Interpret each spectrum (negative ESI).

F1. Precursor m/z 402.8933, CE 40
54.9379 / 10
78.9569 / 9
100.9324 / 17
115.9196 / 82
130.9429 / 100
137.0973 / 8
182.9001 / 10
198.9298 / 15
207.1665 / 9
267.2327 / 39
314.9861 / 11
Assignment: Reads as inorganic or metal-containing ion. (p = 0.80) The spectrum may be mixed. Eluted at 7.8 min.

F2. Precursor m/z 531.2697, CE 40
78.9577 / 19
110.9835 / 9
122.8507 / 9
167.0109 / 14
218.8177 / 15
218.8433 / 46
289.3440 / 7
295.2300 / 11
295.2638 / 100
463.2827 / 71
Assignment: Best ion formula, uncertain: C24H45NaO9P-. Class: Glycerophospholipids. This ion alone may not settle the call. (p = 0.84). Eluted at 7.8 min.
Annotated peaks: 463.2827: C23H44O7P- (loss of CHNaO2); 295.2638: C19H35O2-; 78.9577: O3P-

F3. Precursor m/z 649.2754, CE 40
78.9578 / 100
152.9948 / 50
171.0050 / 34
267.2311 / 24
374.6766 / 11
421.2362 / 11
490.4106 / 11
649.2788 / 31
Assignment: Ranked ion formulas (unconfirmed): C33H46O11P- (score 0.18, explains 82%). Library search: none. Eluted at 7.8 min.

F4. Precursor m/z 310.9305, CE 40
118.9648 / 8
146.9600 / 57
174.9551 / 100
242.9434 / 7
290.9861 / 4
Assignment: Reads as inorganic or metal-containing ion. (p = 0.80). Eluted at 7.8 min.

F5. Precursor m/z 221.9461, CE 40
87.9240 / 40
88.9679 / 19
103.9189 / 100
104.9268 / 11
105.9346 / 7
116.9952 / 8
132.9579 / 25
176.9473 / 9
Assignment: Reads as inorganic or metal-containing ion. (p = 0.80). Eluted at 7.8 min.

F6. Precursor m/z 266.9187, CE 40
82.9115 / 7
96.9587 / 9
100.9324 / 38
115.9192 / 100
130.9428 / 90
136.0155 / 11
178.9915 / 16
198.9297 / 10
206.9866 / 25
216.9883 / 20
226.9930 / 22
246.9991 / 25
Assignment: Reads as metal adduct ion. (p = 0.61) The spectrum may be mixed. Eluted at 7.8 min.

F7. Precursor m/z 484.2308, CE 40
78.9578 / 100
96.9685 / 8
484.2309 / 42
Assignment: Ranked ion formulas (unconfirmed): C20H39NO10P- (score 0.66, explains 91%). If right, neutral C20H40NO10P, [M-H]-. If C20H39NO10P-: main product ions: 96.9685 H2O4P-, 78.9578 O3P-. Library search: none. Eluted at 7.8 min.

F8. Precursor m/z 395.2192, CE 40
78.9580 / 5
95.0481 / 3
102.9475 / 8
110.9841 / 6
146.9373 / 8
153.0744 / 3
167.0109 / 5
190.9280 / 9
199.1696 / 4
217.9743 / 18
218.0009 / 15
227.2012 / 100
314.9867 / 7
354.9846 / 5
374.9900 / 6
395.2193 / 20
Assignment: Ion C18H36O7P-, likely [M-H]- of C18H37O7P; structure open. Class: Glycerophospholipids. A better scan would help confirm this. (p = 0.89). Eluted at 7.9 min.
Ranked candidates for C18H37O7P [M-H]-: 0.07 (2-methoxy-3-phosphonooxypropyl) tetradecanoate, CCCCCCCCCCCCCC(=O)OCC(COP(=O)(O)O)OC; 0.04 CCCCCCCCCCCCCC(=O)OCC(O)COP(=O)(O)OC (in silico); 0.89 something else
Annotated peaks: 395.2193: precursor; 227.2012: C14H27O2- (loss of C4H9O5P); 167.0109: C4H8O5P-; 110.9841: CH4O4P-; 78.9580: O3P-

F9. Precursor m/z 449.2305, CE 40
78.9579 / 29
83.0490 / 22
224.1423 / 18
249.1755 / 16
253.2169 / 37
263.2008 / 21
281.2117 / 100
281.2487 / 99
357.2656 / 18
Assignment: Ranked ion formulas (unconfirmed): C21H38O8P- (score 0.87, explains 100%). If C21H38O8P-: main product ions: 357.2656 C20H37O5-, 281.2487 C18H33O2-, 281.2117 C17H29O3-, 263.2008 C17H27O2-, 253.2169 C16H29O2-, 83.0490 C5H7O-, 78.9579 O3P-. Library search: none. The spectrum may be mixed. Eluted at 7.8 min.

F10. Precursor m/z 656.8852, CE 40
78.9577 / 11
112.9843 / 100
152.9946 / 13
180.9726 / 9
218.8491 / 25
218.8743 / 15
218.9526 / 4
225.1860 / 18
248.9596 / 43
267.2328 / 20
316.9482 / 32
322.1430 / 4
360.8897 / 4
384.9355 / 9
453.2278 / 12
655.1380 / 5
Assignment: Reads as inorganic or metal-containing ion. (p = 0.80). Eluted at 7.8 min.

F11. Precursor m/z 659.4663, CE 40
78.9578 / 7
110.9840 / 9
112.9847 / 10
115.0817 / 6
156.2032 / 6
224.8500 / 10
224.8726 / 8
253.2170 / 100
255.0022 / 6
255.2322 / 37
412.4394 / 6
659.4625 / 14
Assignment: Ion C36H68O8P-, likely [M-H]- of C36H69O8P; structure open. Class: Glycerophospholipids. (p = 0.96). Eluted at 7.8 min.
Ranked candidates for C36H69O8P [M-H]-: 0.29 CCCCC=CCCCCCCCCCC(=O)OC(COC(=O)CCCCCCCCCCCCCCC)COP(=O)(O)OC; 0.71 something else
Annotated peaks: 659.4625: precursor; 255.2322: C16H31O2-; 253.2170: C16H29O2-; 110.9840: CH4O4P-; 78.9578: O3P-

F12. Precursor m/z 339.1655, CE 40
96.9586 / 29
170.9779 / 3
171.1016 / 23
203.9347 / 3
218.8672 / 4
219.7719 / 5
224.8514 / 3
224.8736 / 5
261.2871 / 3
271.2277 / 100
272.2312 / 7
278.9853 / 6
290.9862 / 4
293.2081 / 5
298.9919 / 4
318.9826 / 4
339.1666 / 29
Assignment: Best ion formula, uncertain: C15H31O4S2-. A better scan would help confirm this. The spectrum may be mixed. Eluted at 7.8 min.

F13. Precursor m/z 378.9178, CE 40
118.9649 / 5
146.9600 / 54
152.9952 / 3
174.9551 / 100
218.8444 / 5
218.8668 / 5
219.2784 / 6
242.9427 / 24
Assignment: Reads as inorganic or metal-containing ion. (p = 0.80). Eluted at 7.8 min.

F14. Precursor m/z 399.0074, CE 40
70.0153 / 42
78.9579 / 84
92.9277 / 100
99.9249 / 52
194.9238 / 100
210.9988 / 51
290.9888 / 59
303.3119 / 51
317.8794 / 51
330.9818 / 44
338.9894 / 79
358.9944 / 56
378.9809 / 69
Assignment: Reads as inorganic or metal-containing ion. (p = 0.80) The spectrum may be mixed. Eluted at 7.8 min.

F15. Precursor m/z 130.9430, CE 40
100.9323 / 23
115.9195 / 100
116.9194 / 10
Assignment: Reads as inorganic or metal-containing ion. (p = 0.80). Eluted at 7.8 min.

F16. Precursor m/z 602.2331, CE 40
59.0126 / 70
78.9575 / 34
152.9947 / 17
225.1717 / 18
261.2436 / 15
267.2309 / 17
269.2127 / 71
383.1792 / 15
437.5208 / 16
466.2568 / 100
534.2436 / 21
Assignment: Ranked ion formulas (unconfirmed): C27H41NO12P- (score 0.12, explains 94%). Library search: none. Eluted at 7.8 min.

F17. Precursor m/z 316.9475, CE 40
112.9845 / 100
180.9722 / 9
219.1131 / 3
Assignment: Probably not a sample metabolite as such: salt cluster ion, C5HO6F6Na2-. (p = 0.95). Eluted at 7.9 min.

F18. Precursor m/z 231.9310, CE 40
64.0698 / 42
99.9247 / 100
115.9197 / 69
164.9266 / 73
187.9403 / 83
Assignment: Reads as inorganic or metal-containing ion. (p = 0.65). Eluted at 7.8 min.

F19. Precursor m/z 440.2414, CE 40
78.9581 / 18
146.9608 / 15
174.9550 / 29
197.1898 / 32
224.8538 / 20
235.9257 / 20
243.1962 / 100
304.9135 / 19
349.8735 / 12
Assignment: Best ion formula, uncertain: C19H39NO8P-. This ion alone may not settle the call. (p = 0.64) The spectrum may be mixed. Eluted at 7.8 min.
Annotated peaks: 243.1962: C14H27O3- (loss of C5H12NO5P); 197.1898: C13H25O-; 78.9581: O3P-

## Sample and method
Source: Edwardsiella tarda
MS platform: Agilent 6470A
Run details: medium: M9 minimal medium; treatment: control (no arginine); material: Bacterial cells; strain: ATCC 15947; time: 5 h; chromatography: Normal phase; Agilent ZORBAX Eclipse Plus C18 (100 x 2.1 mm, 3.5 µm)
Title: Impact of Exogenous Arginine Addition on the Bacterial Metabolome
